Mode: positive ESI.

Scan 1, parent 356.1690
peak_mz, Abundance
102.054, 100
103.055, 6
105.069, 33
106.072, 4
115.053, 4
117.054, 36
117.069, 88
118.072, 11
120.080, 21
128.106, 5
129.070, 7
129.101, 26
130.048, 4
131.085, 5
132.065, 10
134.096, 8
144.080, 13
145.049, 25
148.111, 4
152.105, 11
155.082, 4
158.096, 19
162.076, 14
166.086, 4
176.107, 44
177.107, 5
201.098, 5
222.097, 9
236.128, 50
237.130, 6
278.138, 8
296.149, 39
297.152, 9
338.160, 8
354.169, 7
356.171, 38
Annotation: Losses from the precursor: C2H4O2 to 296.149, C6H12O6 to 176.107. Tentative formulas, best first: C17H26NO7+ (score 0.76, explains 92%). If right, neutral C17H25NO7, [M+H]+. If C17H26NO7+: fragment formulas: 338.160 C17H24NO6+, 296.149 C15H22NO5+, 278.138 C15H20NO4+, 236.128 C13H18NO3+, 222.097 C8H16NO6+, 176.107 C11H14NO+, 166.086 C9H12NO2+, 162.076 C6H12NO4+, 158.096 C11H12N+, 152.105 C9H14NO+, 145.049 C6H9O4+, 134.096 C9H12N+, 132.065 C5H10NO3+, 131.085 C10H11+, 130.048 C5H8NO3+, 129.070 C10H9+, 128.106 C7H14NO+, 120.080 C8H10N+, 117.069 C9H9+, 117.054 C5H9O3+, 105.069 C8H9+, 102.054 C4H8NO2+. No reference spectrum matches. Retention time: 4.5 min.

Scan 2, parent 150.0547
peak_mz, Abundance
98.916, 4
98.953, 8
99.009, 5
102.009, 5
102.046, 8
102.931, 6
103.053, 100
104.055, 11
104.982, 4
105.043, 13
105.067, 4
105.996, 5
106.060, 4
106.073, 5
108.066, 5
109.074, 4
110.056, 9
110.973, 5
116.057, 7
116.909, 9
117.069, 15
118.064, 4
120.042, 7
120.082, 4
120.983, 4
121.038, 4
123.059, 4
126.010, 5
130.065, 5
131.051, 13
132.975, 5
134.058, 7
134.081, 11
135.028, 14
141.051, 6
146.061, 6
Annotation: Ion formula probably C8H8NO2+. Retention time: 4.5 min.

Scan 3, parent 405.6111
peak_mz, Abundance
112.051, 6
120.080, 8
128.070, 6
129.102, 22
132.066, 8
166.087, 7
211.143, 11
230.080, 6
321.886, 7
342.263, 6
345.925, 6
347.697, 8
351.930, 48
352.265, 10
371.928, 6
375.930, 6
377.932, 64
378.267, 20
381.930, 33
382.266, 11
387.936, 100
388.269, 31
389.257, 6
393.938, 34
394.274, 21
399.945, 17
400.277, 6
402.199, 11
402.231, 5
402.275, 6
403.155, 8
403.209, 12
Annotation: Reads as inorganic or metal-containing ion. Estimated probability 0.80. Retention time: 4.5 min.

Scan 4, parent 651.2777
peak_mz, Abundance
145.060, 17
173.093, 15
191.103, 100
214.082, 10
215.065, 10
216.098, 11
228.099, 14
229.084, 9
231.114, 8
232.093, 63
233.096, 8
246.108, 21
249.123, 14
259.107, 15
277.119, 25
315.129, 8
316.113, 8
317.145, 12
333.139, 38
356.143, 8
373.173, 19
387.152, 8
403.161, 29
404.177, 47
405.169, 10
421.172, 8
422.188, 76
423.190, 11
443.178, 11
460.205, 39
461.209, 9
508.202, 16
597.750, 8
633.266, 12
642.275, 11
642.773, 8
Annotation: Losses from the precursor: H2O to 633.266. Tentative formulas, best first: C37H39N4O7+ (score 0.14, explains 100%). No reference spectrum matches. Retention time: 4.4 min.

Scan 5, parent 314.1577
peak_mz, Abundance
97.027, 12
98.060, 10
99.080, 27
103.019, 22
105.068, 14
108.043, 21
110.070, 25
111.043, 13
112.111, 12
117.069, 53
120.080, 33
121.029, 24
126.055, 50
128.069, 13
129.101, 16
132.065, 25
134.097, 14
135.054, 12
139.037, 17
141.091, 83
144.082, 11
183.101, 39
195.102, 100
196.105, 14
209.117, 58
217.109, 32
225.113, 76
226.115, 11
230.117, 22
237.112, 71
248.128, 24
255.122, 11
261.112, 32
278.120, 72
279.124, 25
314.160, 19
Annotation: Losses from the precursor: C6H12O6 to 134.097. Tentative formulas, best first: C15H24NO6+ (score 0.54, explains 86%). If C15H24NO6+: fragments: 261.112 C15H17O4+, 255.122 C13H19O5+, 248.128 C14H18NO3+, 237.112 C13H17O4+, 230.117 C14H16NO2+, 209.117 C12H17O3+, 195.102 C11H15O3+, 183.101 C10H15O3+, 141.091 C8H13O2+, 139.037 C7H7O3+, 134.097 C9H12N+, 132.065 C5H10NO3+, 128.069 C6H10NO2+, 126.055 C6H8NO2+, 121.029 C7H5O2+, 120.080 C8H10N+, 117.069 C9H9+, 112.111 C7H14N+, 111.043 C6H7O2+, 108.043 C6H6NO+, 105.068 C8H9+, 99.080 C6H11O+, 98.060 C5H8NO+, 97.027 C5H5O2+. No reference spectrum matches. Retention time: 4.4 min.

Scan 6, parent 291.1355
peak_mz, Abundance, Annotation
96.080, 7, C6H10N+
98.059, 8, C5H8NO+
100.111, 12, C6H14N+
102.055, 11, C4H8NO2+
104.051, 68, C4H10NS+
105.036, 9, C4H9OS+
105.068, 13, C8H9+
107.049, 9, C7H7O+
114.054, 8, C5H8NO2+
115.053, 16, C9H7+
117.069, 79, C9H9+
118.070, 13, 
120.080, 23, C8H10N+
121.076, 7, C7H9N2+
129.102, 45, 
130.065, 18, C9H8N+
132.065, 13, C5H10NO3+
132.101, 17, C6H14NO2+
133.031, 100, C5H9O2S+
134.034, 9, 
144.080, 31, 
150.057, 39, C5H12NO2S+
158.059, 7, C10H8NO+
158.097, 7, C8H16NS+
159.111, 8, C7H15N2O2+
176.108, 7, C8H18NOS+
177.069, 9, C6H13N2O2S+
184.061, 13, C5H14NO4S+
201.102, 11, 
204.103, 20, 
211.144, 14, C11H19N2O2+ (loss of CH4O2S)
220.096, 14, C9H18NO3S+ (loss of C3H5NO)
225.161, 8, 
245.130, 8, C11H21N2O2S+ (loss of CH2O2)
271.108, 7, 
291.137, 25, precursor
Annotation: Ion formula probably C12H23N2O4S+. Estimated probability 0.52. Retention time: 4.4 min.

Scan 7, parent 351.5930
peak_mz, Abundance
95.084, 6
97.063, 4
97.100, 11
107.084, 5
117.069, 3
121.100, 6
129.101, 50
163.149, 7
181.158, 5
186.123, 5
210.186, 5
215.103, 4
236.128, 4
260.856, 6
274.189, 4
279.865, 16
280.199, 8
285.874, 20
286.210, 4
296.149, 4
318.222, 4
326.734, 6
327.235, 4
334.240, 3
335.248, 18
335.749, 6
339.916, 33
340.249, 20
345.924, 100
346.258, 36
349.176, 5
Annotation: By mass alone: 97.100 C7H13+. Formula: undetermined. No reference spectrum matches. Retention time: 4.5 min.

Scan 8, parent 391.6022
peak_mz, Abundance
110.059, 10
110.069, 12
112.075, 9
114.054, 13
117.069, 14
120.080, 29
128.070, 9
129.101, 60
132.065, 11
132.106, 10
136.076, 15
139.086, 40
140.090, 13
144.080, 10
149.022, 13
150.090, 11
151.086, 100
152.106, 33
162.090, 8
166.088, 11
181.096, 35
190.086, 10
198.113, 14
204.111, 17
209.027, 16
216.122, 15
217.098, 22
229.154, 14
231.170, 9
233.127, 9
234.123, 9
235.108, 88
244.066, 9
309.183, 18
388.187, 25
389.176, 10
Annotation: Formula: undetermined. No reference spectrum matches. Retention time: 4.5 min.

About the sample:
Organism: Photorhabdus or Xenorhabdus
MS platform: impact
Preparation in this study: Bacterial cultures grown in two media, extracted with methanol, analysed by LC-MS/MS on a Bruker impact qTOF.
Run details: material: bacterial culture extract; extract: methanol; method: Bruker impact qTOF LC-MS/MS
Data set: PhotoXeno Thai screen
MassIVE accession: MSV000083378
